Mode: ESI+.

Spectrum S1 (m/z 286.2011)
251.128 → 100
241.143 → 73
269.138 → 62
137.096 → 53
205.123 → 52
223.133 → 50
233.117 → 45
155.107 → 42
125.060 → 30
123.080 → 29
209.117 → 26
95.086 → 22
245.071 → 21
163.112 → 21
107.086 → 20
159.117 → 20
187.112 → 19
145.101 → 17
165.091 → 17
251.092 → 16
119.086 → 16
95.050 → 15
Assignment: Tentative composition C15H28NO4+. (p = 0.59). Retention 314 s.
Annotated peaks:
  95.050: C6H7O+ (C9H21NO3 lost)
  95.086: C7H11+ (C8H17NO4 lost)
  107.086: C8H11+ (C7H17NO4 lost)
  119.086: C9H11+ (C6H17NO4 lost)
  123.080: C8H11O+ (C7H17NO3 lost)
  125.060: C7H9O2+ (C8H19NO2 lost)
  137.096: C9H13O+ (C6H15NO3 lost)
  155.107: C9H15O2+ (C6H13NO2 lost)
  159.117: C12H15+ (C3H13NO4 lost)
  187.112: C13H15O+ (C2H13NO3 lost)
  205.123: C13H17O2+ (C2H11NO2 lost)
  209.117: C12H17O3+ (C3H11NO lost)
  223.133: C13H19O3+ (C2H9NO lost)
  241.143: C13H21O4+ (C2H7N lost)

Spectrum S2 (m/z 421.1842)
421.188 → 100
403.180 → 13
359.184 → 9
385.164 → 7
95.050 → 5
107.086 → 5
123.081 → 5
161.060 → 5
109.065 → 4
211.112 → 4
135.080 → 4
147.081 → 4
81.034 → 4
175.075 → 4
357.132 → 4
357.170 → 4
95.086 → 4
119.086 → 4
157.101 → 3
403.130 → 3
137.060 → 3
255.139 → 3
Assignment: Precursor loses 2 H2O to 385.164. Small ions: 157.101 C12H13+, 123.081 C8H11O+, 119.086 C9H11+, 109.065 C7H9O+, 95.086 C7H11+, 95.050 C6H7O+. Retention 297 s.

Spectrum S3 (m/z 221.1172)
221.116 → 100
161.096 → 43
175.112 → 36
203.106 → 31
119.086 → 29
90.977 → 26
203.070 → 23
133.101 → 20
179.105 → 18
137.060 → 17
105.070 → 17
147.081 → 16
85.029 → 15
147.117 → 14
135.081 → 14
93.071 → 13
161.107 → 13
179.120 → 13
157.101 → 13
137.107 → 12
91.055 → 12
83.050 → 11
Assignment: Likely formula C13H16O3 ([M+H]+, ion C13H17O3+). (p = 0.75). Retention 316 s.
Annotated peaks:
  83.050: C5H7O+ (C8H10O2 lost)
  85.029: C4H5O2+ (C9H12O lost)
  91.055: C7H7+ (C6H10O3 lost)
  93.071: C7H9+ (C6H8O3 lost)
  105.070: C8H9+ (C5H8O3 lost)
  119.086: C9H11+ (C4H6O3 lost)
  137.060: C8H9O2+ (C5H8O lost)
  147.081: C10H11O+ (C3H6O2 lost)
  147.117: C11H15+ (C2H2O3 lost)
  157.101: C12H13+ (CH2O2 + H2O lost)
  161.096: C11H13O+ (C2H4O2 lost)
  175.112: C12H15O+ (CH2O2 lost)
  203.106: C13H15O2+ (H2O lost)
  221.116: C13H17O3+ precursor

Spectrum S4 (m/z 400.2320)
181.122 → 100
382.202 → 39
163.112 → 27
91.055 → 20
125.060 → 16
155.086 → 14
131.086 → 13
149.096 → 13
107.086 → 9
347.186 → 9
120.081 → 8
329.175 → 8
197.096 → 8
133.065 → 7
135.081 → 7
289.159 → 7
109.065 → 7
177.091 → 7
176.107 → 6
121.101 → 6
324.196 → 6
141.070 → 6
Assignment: Likely formula C20H30O7 ([M+NH4]+, ion C20H34NO7+). (p = 0.81). Retention 325 s.
Annotated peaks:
  91.055: C7H7+
  107.086: C8H11+
  109.065: C7H9O+
  125.060: C7H9O2+
  133.065: C9H9O+
  141.070: C11H9+
  149.096: C10H13O+
  155.086: C12H11+
  163.112: C11H15O+
  176.107: C11H14NO+
  177.091: C11H13O2+
  181.122: C11H17O2+
  197.096: C14H13O+
  329.175: C20H25O4+ (H9NO3 lost)
  347.186: C20H27O5+ (2 H2O + NH3 lost)

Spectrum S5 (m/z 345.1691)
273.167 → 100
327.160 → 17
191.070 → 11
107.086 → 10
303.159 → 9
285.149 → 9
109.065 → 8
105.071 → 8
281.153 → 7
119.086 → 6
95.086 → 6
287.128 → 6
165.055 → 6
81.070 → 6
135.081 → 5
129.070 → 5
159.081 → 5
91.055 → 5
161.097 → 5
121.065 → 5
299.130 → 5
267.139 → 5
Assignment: Tentative composition C20H25O5+. Retention 332 s.

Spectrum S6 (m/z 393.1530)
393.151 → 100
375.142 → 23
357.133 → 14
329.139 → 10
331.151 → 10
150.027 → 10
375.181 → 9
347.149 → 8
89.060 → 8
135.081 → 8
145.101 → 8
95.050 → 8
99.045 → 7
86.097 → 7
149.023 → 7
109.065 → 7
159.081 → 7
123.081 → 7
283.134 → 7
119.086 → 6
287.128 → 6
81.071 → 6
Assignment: Precursor loses H2O to 375.142, 2 H2O to 357.133, CH2O2 to 347.149. Small ions: 123.081 C8H11O+, 119.086 C9H11+, 109.065 C7H9O+, 99.045 C5H7O2+, 95.050 C6H7O+, 89.060 C4H9O2+. Possible markers: 89.060 (polyethylene glycol unit). Retention 312 s.

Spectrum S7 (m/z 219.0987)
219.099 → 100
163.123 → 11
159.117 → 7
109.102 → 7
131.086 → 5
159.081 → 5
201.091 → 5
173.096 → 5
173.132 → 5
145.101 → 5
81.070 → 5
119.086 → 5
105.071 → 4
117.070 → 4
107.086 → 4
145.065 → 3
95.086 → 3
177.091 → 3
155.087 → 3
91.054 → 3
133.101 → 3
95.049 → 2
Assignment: Likely formula C11H16O3 ([M+Na]+, ion C11H16NaO3+). (p = 0.75). Retention 313 s.
Annotated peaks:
  81.070: C6H9+ (C5H7NaO3 lost)
  91.054: C7H7+ (C4H9NaO3 lost)
  95.049: C6H7O+ (C5H9NaO2 lost)
  95.086: C7H11+ (C4H5NaO3 lost)
  105.071: C8H9+ (C3H7NaO3 lost)
  107.086: C8H11+ (C3H5NaO3 lost)
  109.102: C8H13+ (C3H3NaO3 lost)
  117.070: C9H9+ (C2H7NaO3 lost)
  119.086: C9H11+ (C2H5NaO3 lost)
  145.065: C10H9O+ (CH7NaO2 lost)
  159.081: C11H11O+ (H5NaO2 lost)
  177.091: C11H13O2+ (H3NaO lost)
  219.099: C11H16NaO3+ precursor

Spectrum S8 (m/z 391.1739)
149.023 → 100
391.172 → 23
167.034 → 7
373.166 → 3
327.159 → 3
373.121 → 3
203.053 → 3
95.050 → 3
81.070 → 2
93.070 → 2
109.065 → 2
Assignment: Tentative formulas, best first: C21H27O7+, score 0.88. The first would be C21H26O7 as [M+H]+. Assuming C21H27O7+: assigned ions: 167.034 C8H7O4+, 149.023 C8H5O3+. Retention 320 s.

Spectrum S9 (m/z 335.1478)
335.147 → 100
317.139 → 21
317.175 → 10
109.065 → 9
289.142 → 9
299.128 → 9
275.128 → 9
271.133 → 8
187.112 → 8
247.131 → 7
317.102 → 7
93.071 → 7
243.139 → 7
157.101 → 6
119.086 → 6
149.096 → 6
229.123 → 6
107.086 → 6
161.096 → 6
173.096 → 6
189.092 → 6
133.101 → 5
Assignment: Precursor loses H2O to 317.139, 2 H2O to 299.128, CH2O2 to 289.142, C2H4O2 to 275.128. Small ions: 157.101 C12H13+, 149.096 C10H13O+, 119.086 C9H11+, 109.065 C7H9O+, 107.086 C8H11+. Retention 310 s.

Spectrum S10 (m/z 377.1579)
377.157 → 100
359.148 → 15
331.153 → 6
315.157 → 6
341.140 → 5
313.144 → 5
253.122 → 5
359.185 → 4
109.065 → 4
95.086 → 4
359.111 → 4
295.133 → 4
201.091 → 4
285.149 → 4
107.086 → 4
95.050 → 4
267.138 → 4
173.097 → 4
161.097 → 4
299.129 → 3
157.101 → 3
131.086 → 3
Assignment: Precursor loses H2O to 359.148, CH2O2 to 331.153. Small ions: 157.101 C12H13+, 109.065 C7H9O+, 107.086 C8H11+, 95.086 C7H11+, 95.050 C6H7O+. Tentative formulas, best first: C19H22N4NaO3+, score 0.12. Retention 311 s.

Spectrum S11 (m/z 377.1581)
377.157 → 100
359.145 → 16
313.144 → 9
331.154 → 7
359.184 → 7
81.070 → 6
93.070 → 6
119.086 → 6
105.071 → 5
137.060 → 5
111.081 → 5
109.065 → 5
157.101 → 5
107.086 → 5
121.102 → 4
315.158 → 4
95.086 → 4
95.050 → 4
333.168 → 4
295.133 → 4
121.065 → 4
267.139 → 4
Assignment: Precursor loses CO2 to 333.168, CH2O2 to 331.154, CH2O2 + H2O to 313.144. Small ions: 157.101 C12H13+, 137.060 C8H9O2+, 121.065 C8H9O+, 119.086 C9H11+, 111.081 C7H11O+, 109.065 C7H9O+, 107.086 C8H11+, 105.071 C8H9+, 95.086 C7H11+, 95.050 C6H7O+, 93.070 C7H9+, 81.070 C6H9+. Retention 340 s.

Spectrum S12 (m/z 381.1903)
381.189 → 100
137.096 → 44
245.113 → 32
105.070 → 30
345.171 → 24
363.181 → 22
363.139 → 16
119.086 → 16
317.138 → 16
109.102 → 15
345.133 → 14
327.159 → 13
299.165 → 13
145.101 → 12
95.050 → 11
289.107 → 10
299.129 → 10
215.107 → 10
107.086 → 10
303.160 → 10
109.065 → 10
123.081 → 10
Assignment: Likely formula C20H28O7 ([M+H]+, ion C20H29O7+). (p = 0.84). Retention 314 s.
Annotated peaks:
  95.050: C6H7O+
  105.070: C8H9+
  107.086: C8H11+
  109.065: C7H9O+
  109.102: C8H13+
  119.086: C9H11+
  123.081: C8H11O+
  137.096: C9H13O+
  215.107: C14H15O2+ (C6H14O5 lost)
  299.129: C18H19O4+ (C2H10O3 lost)
  299.165: C19H23O3+ (CH6O4 lost)
  303.160: C18H23O4+ (C2H6O3 lost)
  317.138: C18H21O5+ (C2H8O2 lost)
  327.159: C20H23O4+ (3 H2O lost)
  345.171: C20H25O5+ (2 H2O lost)
  363.181: C20H27O6+ (H2O lost)
  381.189: C20H29O7+ precursor

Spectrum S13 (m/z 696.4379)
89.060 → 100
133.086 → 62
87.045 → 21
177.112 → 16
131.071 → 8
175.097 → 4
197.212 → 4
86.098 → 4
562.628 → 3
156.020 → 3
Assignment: [M+NH4]+ of C30H62O16, probably HO-PEG15-OH, OCCOCCOCCOCCOCCOCCOCCOCCOCCOCCOCCOCCOCCOCCOCCO. Likely class: Organooxygen compounds. (p = 0.89). Retention 292 s.
Ranked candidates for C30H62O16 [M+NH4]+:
  89% HO-PEG15-OH, OCCOCCOCCOCCOCCOCCOCCOCCOCCOCCOCCOCCOCCOCCOCCO
  11% other
Annotated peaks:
  87.045: C4H7O2+
  89.060: C4H9O2+ (piece *CCOCCO)
  131.071: C6H11O3+
  177.112: C8H17O4+ (piece *CCOCCOCCOCCO)

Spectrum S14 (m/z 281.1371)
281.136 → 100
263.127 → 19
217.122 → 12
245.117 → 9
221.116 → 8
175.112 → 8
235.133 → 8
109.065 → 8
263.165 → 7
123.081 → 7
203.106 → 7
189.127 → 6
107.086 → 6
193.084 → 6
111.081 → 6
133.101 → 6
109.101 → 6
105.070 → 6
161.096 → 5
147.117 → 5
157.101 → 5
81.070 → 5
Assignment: Precursor loses H2O to 263.127, 2 H2O to 245.117, C2H4O2 to 221.116, CH2O2 + H2O to 217.122. Small ions: 147.117 C11H15+, 123.081 C8H11O+, 111.081 C7H11O+, 109.101 C8H13+, 109.065 C7H9O+, 107.086 C8H11+, 105.070 C8H9+, 81.070 C6H9+. Retention 315 s.

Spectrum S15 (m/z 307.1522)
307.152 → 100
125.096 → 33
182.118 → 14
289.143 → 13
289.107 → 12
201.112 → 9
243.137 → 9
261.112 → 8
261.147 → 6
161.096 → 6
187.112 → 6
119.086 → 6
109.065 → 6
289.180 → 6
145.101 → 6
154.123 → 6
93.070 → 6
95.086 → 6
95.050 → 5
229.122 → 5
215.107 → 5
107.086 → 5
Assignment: Precursor loses H2O to 289.143, CH2O2 to 261.147, C2H6O to 261.112, CH2O2 + H2O to 243.137. Small ions: 154.123 C9H16NO+, 125.096 C8H13O+, 119.086 C9H11+, 109.065 C7H9O+, 107.086 C8H11+, 95.086 C7H11+, 95.050 C6H7O+, 93.070 C7H9+. Retention 312 s.

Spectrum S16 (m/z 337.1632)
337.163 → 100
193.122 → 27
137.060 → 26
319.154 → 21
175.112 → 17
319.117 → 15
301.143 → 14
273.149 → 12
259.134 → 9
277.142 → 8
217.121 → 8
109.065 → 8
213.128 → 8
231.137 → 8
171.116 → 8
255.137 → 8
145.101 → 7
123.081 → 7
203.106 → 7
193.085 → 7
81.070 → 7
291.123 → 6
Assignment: Precursor loses H2O to 319.154, 2 H2O to 301.143, CH2O2 + H2O to 273.149, C6H10O5 to 175.112. Tentative formulas, best first: C18H25O6+, score 0.78. The first would be C18H24O6 as [M+H]+. Assuming C18H25O6+: assigned ions: 319.154 C18H23O5+, 301.143 C18H21O4+, 291.123 C16H19O5+, 273.149 C17H21O3+, 259.134 C16H19O3+, 255.137 C17H19O2+, 213.128 C15H17O+, 203.106 C13H15O2+, 193.122 C12H17O2+, 175.112 C12H15O+, 171.116 C13H15+, 137.060 C8H9O2+, 123.081 C8H11O+, 109.065 C7H9O+, 81.070 C6H9+. Retention 309 s.

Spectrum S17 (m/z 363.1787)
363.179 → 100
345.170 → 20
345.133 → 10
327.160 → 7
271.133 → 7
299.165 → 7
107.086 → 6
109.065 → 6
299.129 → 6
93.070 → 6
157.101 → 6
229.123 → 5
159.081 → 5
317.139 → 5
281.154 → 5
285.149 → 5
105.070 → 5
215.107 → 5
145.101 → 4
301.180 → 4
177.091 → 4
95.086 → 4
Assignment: Tentative composition C20H27O6+. (p = 0.69). Retention 311 s.
Annotated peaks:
  93.070: C7H9+
  95.086: C7H11+
  105.070: C8H9+
  107.086: C8H11+
  109.065: C7H9O+
  157.101: C12H13+
  159.081: C11H11O+
  177.091: C11H13O2+ (C9H14O4 lost)
  215.107: C14H15O2+ (C6H12O4 lost)
  229.123: C15H17O2+ (C5H10O4 lost)
  271.133: C17H19O3+ (C3H8O3 lost)
  281.154: C19H21O2+ (CH6O4 lost)
  285.149: C18H21O3+ (C2H6O3 lost)
  299.129: C18H19O4+ (C2H8O2 lost)
  299.165: C19H23O3+ (CH2O2 + H2O lost)
  301.180: C19H25O3+ (CH2O3 lost)
  317.139: C18H21O5+ (C2H6O lost)
  327.160: C20H23O4+ (2 H2O lost)
  345.170: C20H25O5+ (H2O lost)
  363.179: C20H27O6+ precursor

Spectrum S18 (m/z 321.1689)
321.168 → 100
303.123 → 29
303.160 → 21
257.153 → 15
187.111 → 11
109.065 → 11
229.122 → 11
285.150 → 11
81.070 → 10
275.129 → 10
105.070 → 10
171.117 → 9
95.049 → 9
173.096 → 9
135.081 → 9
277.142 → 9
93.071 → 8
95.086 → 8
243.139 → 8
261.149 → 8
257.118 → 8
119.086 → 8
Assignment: Likely formula C18H24O5 ([M+H]+, ion C18H25O5+). (p = 0.86). Retention 333 s.
Annotated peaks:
  81.070: C6H9+
  93.071: C7H9+
  95.049: C6H7O+
  95.086: C7H11+
  105.070: C8H9+
  109.065: C7H9O+
  119.086: C9H11+
  171.117: C13H15+ (C5H10O5 lost)
  173.096: C12H13O+ (C6H12O4 lost)
  187.111: C13H15O+ (C5H10O4 lost)
  229.122: C15H17O2+ (C3H8O3 lost)
  243.139: C16H19O2+ (C2H6O3 lost)
  257.118: C16H17O3+ (C2H8O2 lost)
  261.149: C16H21O3+ (C2H4O2 lost)
  275.129: C16H19O4+ (C2H6O lost)
  285.150: C18H21O3+ (2 H2O lost)
  303.160: C18H23O4+ (H2O lost)
  321.168: C18H25O5+ precursor

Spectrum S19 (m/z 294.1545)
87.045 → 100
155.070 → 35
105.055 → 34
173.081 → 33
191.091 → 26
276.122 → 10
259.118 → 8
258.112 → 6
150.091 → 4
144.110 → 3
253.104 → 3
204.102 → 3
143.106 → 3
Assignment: Tentatively 3R-[3R-(3R-Hydroxybutyryloxy)-butyryloxy)buteric acid, CC(O)CC(=O)OC(C)CC(=O)OC(C)CC(=O)O (C12H20O7, [M+NH4]+). Likely class: Carboxylic acids and derivatives. (p = 0.69). Retention 293 s.
Ranked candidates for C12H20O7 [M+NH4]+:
  69% 3R-[3R-(3R-Hydroxybutyryloxy)-butyryloxy)buteric acid, CC(O)CC(=O)OC(C)CC(=O)OC(C)CC(=O)O
  31% other
Annotated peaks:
  87.045: C4H7O2+
  105.055: C4H9O3+ (C8H15NO4 lost)
  150.091: C9H12NO+ (C3H12O6 lost)
  155.070: C8H11O3+ (C4H13NO4 lost)
  173.081: C8H13O4+ (C4H11NO3 lost)
  191.091: C8H15O5+ (C4H9NO2 lost)
  259.118: C12H19O6+ (H2O + NH3 lost)

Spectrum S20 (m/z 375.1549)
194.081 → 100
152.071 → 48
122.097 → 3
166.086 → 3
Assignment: Likely formula C19H22N2O6 ([M+H]+, ion C19H23N2O6+). (p = 0.81). Retention 317 s.
Ranked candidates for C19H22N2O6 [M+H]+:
  46% Cc1c(C=O)[nH]c(Cc2[nH]c(C=O)c(C)c2CCC(=O)O)c1CCC(=O)O
  3% Cc1c(Cc2[nH]c(C=O)c(CCC(=O)O)c2C)[nH]c(C=O)c1CCC(=O)O (in silico)
  51% other
Annotated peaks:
  152.071: C8H10NO2+
  194.081: C10H12NO3+ (C9H11NO3 lost)

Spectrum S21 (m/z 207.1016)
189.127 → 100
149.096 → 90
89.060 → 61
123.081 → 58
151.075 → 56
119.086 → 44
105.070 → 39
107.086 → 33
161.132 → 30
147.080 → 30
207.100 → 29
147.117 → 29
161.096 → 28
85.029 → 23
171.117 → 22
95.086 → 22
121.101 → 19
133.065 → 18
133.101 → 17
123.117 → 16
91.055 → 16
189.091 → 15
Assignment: Ion formula C12H15O3+; adduct and structure open. (p = 1.00). Retention 310 s.
Annotated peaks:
  85.029: C4H5O2+ (C8H10O lost)
  91.055: C7H7+ (C5H8O3 lost)
  95.086: C7H11+ (C5H4O3 lost)
  105.070: C8H9+ (C4H6O3 lost)
  107.086: C8H11+ (C4H4O3 lost)
  119.086: C9H11+ (C3H4O3 lost)
  123.081: C8H11O+ (C4H4O2 lost)
  123.117: C9H15+ (C3O3 lost)
  133.065: C9H9O+ (C3H6O2 lost)
  147.080: C10H11O+ (C2H4O2 lost)
  149.096: C10H13O+ (C2H2O2 lost)
  151.075: C9H11O2+ (C3H4O lost)
  161.096: C11H13O+ (CH2O2 lost)
  189.091: C12H13O2+ (H2O lost)
  207.100: C12H15O3+ precursor

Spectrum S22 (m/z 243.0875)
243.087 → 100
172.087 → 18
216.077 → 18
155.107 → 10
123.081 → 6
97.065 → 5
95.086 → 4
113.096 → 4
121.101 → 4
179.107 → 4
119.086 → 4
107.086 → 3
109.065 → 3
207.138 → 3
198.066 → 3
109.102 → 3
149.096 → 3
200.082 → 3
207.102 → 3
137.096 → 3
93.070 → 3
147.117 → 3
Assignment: Likely lumichrome, Cc1cc2nc3[nH]c(=O)[nH]c(=O)c3nc2cc1C or a close isomer (C12H10N4O2, [M+H]+). Retention 322 s.

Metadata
Source given for the study: environmental samples
MS platform: Q Exactive
Material: seawater dissolved organic matter
Method: IODA acquisition, positive mode
Study: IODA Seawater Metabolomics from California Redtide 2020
Tags: DOM, Redtide, California, IODA, DDA, LC-MS/MS
